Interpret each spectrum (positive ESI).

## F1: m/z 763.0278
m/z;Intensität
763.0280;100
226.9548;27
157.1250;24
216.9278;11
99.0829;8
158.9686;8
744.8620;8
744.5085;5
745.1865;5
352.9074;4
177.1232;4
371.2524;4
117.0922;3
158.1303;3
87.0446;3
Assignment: Low-mass fragments fit 117.0922 C6H13O2+, 87.0446 C4H7O2+. tR 638 s.

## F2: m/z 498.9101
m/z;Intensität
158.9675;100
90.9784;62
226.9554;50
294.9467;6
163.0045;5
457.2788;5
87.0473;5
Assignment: Likely inorganic or metal-containing ion. Estimated probability 0.80. tR 644 s.

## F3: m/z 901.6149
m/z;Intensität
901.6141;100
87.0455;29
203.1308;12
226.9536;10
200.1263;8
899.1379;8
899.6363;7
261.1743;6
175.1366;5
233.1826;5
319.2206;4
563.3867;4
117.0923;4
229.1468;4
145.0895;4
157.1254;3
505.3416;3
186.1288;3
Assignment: Low-mass fragments fit 117.0923 C6H13O2+, 87.0455 C4H7O2+. tR 648 s.

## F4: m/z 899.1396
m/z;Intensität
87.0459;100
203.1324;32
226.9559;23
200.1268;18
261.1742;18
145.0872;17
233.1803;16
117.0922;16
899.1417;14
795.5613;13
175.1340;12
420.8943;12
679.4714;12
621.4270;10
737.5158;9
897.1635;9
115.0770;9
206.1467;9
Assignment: Low-mass fragments fit 145.0872 C7H13O3+, 117.0922 C6H13O2+, 115.0770 C6H11O2+. tR 649 s.

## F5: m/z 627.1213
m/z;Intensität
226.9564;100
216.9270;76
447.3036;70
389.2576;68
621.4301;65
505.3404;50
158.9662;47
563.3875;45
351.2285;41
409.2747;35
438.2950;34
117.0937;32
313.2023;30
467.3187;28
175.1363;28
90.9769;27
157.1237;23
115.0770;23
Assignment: Low-mass fragments fit 157.1237 C9H17O2+, 115.0770 C6H11O2+. tR 662 s.

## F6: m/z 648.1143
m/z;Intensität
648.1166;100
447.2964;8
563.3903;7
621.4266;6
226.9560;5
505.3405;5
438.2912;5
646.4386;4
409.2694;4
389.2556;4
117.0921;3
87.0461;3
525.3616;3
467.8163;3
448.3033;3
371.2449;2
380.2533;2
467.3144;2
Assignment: Likely inorganic or metal-containing ion. This scan alone may not settle the call. Estimated probability 0.77. tR 671 s.

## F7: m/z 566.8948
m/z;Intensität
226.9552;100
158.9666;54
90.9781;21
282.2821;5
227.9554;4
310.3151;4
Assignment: Likely inorganic or metal-containing ion. Estimated probability 0.80. tR 672 s.

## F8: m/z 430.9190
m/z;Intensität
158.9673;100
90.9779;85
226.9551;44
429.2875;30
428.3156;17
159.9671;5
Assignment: Reads as salt cluster ion (C6H6O12Na7+). Estimated probability 0.84. tR 674 s.

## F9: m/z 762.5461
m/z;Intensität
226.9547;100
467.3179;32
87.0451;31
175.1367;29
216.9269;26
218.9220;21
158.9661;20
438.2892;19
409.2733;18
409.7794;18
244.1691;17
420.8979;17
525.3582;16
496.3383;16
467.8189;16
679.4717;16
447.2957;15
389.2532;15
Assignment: Low-mass fragments fit 87.0451 C4H7O2+. tR 684 s.

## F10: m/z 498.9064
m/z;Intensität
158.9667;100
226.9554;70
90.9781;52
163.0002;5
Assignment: Reads as salt cluster ion (C7H3O10F6Na6+). Estimated probability 0.96. tR 685 s.

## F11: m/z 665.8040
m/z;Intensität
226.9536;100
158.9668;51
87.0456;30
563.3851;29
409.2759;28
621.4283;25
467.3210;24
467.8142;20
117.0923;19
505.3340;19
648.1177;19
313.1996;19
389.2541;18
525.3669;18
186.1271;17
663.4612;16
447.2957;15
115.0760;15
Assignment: Likely inorganic or metal-containing ion. This scan alone may not settle the call. Estimated probability 0.69. tR 685 s.

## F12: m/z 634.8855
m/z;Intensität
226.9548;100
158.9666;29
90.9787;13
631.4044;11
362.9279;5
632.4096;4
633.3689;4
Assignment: Likely inorganic or metal-containing ion. Estimated probability 0.80. tR 685 s.

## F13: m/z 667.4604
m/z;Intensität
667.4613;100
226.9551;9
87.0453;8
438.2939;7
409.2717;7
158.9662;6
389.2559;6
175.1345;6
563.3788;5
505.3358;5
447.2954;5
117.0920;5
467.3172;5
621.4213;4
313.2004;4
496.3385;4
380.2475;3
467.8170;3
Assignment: Neutral losses: C2H6O to 621.4213. Low-mass fragments fit 87.0453 C4H7O2+. tR 688 s.

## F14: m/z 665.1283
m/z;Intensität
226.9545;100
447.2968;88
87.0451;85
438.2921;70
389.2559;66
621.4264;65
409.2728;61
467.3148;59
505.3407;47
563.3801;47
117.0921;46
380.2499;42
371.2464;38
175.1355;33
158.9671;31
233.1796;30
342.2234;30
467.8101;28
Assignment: Low-mass fragments fit 117.0921 C6H13O2+, 87.0451 C4H7O2+. tR 689 s.

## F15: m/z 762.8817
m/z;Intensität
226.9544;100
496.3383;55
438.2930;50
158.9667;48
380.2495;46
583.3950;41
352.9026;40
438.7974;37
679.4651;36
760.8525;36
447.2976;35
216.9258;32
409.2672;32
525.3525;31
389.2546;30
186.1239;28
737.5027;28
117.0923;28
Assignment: Low-mass fragments fit 117.0923 C6H13O2+. tR 691 s.

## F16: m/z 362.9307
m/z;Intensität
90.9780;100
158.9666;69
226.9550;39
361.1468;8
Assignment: Likely inorganic or metal-containing ion. Estimated probability 0.80. tR 692 s.

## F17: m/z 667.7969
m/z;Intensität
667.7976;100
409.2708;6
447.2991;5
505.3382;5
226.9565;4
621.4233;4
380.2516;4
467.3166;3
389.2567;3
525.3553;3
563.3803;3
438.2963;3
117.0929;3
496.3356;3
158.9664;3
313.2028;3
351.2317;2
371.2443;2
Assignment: Likely inorganic or metal-containing ion. This scan alone may not settle the call. Estimated probability 0.76. tR 693 s.

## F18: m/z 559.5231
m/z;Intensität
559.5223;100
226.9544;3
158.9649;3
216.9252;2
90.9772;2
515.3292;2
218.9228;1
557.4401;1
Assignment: Likely inorganic or metal-containing ion. Estimated probability 0.80. tR 698 s.

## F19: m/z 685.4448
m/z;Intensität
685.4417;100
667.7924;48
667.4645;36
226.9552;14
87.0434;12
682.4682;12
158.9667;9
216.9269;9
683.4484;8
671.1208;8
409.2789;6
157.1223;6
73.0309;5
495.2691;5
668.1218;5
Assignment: Best ion formula, uncertain: C42H63NaO4P+. Another ion of the same compound would help confirm this. tR 698 s.

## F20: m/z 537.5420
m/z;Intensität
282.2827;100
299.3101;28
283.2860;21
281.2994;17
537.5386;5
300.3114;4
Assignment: [M+H]+ of C34H68N2O2; a weak lead is N-[2-(hexadecanoylamino)ethyl]hexadecanamide, CCCCCCCCCCCCCCCC(=O)NCCNC(=O)CCCCCCCCCCCCCCC or something close to it. This scan alone may not settle the call. Estimated probability 0.54. tR 701 s.
Assigned peaks: 282.2827 = C18H36NO+ | 537.5386 = C34H69N2O2+ precursor
Structure candidates for C34H68N2O2 [M+H]+, most likely first: N-[2-(hexadecanoylamino)ethyl]hexadecanamide, CCCCCCCCCCCCCCCC(=O)NCCNC(=O)CCCCCCCCCCCCCCC: 54% | not listed: 46%

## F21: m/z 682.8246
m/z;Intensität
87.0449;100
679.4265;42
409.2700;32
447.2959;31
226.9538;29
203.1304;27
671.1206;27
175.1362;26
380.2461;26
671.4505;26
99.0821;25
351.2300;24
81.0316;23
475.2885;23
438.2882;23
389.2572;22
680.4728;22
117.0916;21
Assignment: Low-mass fragments fit 99.0821 C6H11O+, 87.0449 C4H7O2+. tR 703 s.

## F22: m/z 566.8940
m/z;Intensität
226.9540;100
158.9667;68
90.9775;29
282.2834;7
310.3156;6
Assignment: Likely inorganic or metal-containing ion. Estimated probability 0.80. tR 705 s.

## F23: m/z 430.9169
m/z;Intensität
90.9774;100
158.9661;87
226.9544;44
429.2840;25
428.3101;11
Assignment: Reads as salt cluster ion (C6H6O12Na7+). Estimated probability 0.84. tR 707 s.

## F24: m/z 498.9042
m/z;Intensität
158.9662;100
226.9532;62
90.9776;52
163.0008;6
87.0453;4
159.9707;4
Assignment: Reads as salt cluster ion (C7H3O10F6Na6+). Estimated probability 0.96. tR 716 s.

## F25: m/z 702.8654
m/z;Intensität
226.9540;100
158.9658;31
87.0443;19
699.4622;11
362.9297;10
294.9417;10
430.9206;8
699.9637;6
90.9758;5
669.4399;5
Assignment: Reads as salt cluster ion (C7H14O21P2Na9+). This scan alone may not settle the call. Estimated probability 0.76. tR 717 s.

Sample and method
Sample origin: Mus musculus
Instrument: maXis
Study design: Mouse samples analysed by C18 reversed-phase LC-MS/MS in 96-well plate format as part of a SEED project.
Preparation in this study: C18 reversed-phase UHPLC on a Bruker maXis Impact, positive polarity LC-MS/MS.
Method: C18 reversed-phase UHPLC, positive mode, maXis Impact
Data set: SEED - select analysis files
Keywords: SEED
MassIVE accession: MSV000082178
